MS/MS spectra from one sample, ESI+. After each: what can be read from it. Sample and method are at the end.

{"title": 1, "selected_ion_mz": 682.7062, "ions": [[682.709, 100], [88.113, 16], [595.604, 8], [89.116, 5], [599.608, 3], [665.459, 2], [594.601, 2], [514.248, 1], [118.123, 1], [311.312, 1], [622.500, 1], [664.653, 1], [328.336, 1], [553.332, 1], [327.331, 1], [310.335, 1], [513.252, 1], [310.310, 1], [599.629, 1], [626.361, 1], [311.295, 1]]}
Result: By mass alone: 118.123 C6H16NO+, 88.113 C5H14N+. Formula: undetermined. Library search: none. tR 500 s.

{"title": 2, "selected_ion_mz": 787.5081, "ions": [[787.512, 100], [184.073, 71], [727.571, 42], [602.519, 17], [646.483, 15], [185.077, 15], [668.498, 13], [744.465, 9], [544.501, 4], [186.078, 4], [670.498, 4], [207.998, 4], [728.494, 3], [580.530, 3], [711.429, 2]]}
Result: Tentative composition C43H74NNaO8P+. The selected precursor is its M+1 isotope peak. tR 371 s.

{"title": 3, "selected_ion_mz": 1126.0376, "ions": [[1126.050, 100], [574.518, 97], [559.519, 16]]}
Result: Tentative composition C70H138N2NaO6+. This ion alone may not settle the call. Much of the strong signal is not assigned to this ion. tR 432 s.

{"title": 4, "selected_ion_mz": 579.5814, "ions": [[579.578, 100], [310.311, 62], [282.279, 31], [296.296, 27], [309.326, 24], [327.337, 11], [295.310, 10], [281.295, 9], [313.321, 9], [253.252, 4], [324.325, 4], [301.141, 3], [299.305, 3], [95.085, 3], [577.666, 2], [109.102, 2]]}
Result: [M+H]+ of C37H74N2O2; probably N-[2-(heptadecanoylamino)ethyl]octadecanamide, CCCCCCCCCCCCCCCCCC(=O)NCCNC(=O)CCCCCCCCCCCCCCCC or a near isomer. tR 481 s.
Ranked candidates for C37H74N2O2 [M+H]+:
  N-[2-(heptadecanoylamino)ethyl]octadecanamide, CCCCCCCCCCCCCCCCCC(=O)NCCNC(=O)CCCCCCCCCCCCCCCC 0.73
  none of these 0.27
Assigned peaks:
  95.085: C7H11+
  253.252: C17H33O+
  281.295: C18H37N2+
  282.279: C18H36NO+
  295.310: C19H39N2+
  296.296: C19H38NO+
  299.305: C18H39N2O+
  309.326: C20H41N2+
  310.311: C20H40NO+
  313.321: C19H41N2O+
  324.325: C21H42NO+
  327.337: C20H43N2O+
  579.578: precursor

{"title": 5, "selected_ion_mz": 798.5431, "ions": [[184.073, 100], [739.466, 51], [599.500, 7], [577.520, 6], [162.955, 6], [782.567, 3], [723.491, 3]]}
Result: Probably PC 34:1, C42H82NO8P, as [M+K]+. tR 408 s.
Assigned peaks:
  162.955: C2H5KO4P+
  599.500: C39H67O4+
  739.466: C39H73KO8P+ (C3H9N lost)

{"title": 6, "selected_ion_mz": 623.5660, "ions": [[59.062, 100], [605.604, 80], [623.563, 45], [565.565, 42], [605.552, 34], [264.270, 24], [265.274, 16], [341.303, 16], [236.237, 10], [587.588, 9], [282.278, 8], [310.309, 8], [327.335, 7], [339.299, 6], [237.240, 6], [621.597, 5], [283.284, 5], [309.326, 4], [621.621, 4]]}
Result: Tentative composition C39H75O5+. This scan alone may not settle the call. tR 508 s.

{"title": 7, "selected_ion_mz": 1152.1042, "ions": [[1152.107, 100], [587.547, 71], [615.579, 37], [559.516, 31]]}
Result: Tentative composition C72H144N4NaO4+. This ion alone may not settle the call. Much of the strong signal is not assigned to this ion. tR 498 s.

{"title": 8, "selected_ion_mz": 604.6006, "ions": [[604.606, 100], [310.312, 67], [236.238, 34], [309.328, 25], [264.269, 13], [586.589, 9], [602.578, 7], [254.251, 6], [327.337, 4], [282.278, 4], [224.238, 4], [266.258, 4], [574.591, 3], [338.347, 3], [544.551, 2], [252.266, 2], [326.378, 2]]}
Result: Ion C40H78NO2+, likely [M+H-H2O]+ of C40H79NO3; structure open. tR 512 s.
Assigned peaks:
  224.238: C15H30N+
  236.238: C16H30N+
  264.269: C18H34N+
  282.278: C18H36NO+
  310.312: C20H40NO+
  574.591: C39H76NO+ (CH2O lost)
  586.589: C40H76NO+ (H2O lost)
  604.606: precursor

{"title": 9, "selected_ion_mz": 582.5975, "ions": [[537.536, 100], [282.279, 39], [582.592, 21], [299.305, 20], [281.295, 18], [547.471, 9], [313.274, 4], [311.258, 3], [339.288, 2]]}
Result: [M+NH4]+ of C36H72N2O2; probably N-[2-(hexadecanoylamino)ethyl]octadecanamide, CCCCCCCCCCCCCCCCCC(=O)NCCNC(=O)CCCCCCCCCCCCCCC or a near isomer. tR 433 s.
Ranked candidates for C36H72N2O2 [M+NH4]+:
  N-[2-(hexadecanoylamino)ethyl]octadecanamide, CCCCCCCCCCCCCCCCCC(=O)NCCNC(=O)CCCCCCCCCCCCCCC 0.72
  none of these 0.28
Assigned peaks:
  281.295: C18H37N2+
  282.279: C18H36NO+
  299.305: C18H39N2O+
  537.536: C34H69N2O2+ (C2H7N lost)
  582.592: precursor

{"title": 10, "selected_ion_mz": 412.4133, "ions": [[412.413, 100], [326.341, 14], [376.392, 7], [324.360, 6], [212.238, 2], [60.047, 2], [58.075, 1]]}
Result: Tentative composition C26H54NO2+. tR 371 s.
Assigned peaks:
  212.238: C14H30N+
  324.360: C22H46N+ (C4H8O2 lost)
  326.341: C21H44NO+ (C5H10O lost)
  376.392: C26H50N+ (2 H2O lost)
  412.413: precursor

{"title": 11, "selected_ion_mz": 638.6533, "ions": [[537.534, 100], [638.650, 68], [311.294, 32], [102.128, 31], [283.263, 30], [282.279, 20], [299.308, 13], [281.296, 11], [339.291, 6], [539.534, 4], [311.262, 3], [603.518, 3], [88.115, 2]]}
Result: By mass alone: 102.128 C6H16N+. Tentative formulas, best first: C40H84N3O2+, score 0.12. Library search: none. tR 456 s.

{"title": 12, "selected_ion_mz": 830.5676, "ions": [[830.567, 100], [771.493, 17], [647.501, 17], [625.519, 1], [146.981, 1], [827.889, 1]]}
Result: Ion C46H82NNaO8P+, likely [M+Na]+ of C46H82NO8P; structure open. Likely class: Glycerophospholipids. tR 386 s.
Assigned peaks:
  146.981: C2H5NaO4P+
  771.493: C43H73NaO8P+ (C3H9N lost)
  830.567: precursor

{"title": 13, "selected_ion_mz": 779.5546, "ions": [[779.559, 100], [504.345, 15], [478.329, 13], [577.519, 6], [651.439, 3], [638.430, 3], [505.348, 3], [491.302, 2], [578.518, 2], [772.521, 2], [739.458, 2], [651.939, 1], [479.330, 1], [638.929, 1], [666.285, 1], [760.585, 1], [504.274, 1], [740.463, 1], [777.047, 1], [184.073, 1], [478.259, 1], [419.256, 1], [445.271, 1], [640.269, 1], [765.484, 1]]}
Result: Tentative composition C40H80N2O10P+. This ion alone may not settle the call. tR 407 s.
Assigned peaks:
  184.073: C5H15NO4P+
  445.271: C23H42O6P+
  478.329: C24H49NO6P+
  504.345: C26H51NO6P+
  651.439: C37H64O7P+
  779.559: precursor

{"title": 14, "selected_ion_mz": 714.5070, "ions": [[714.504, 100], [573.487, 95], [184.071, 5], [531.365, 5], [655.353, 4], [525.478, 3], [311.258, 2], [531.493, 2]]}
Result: Tentative composition C39H73NO8P+. tR 360 s.
Assigned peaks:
  573.487: C37H65O4+
  714.504: precursor

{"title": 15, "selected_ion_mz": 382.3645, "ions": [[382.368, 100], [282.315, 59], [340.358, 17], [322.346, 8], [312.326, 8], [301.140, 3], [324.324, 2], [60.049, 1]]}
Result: Ion C24H48NO2+, likely [M+H]+ of C24H47NO2; structure open. tR 384 s.
Assigned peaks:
  282.315: C19H40N+
  312.326: C20H42NO+ (C4H6O lost)
  322.346: C22H44N+ (C2H4O2 lost)
  340.358: C22H46NO+ (C2H2O lost)
  382.368: precursor

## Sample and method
Organism or sample type: Homo sapiens
Treatment: oleic acid
Method: QTOF positive mode
Genotype: GCKR knockdown
Time: 24 h
Dose: 200 uM
Strain: Huh7 Lok cell line
Medium: delipidated serum DMEM
Material: cells
Data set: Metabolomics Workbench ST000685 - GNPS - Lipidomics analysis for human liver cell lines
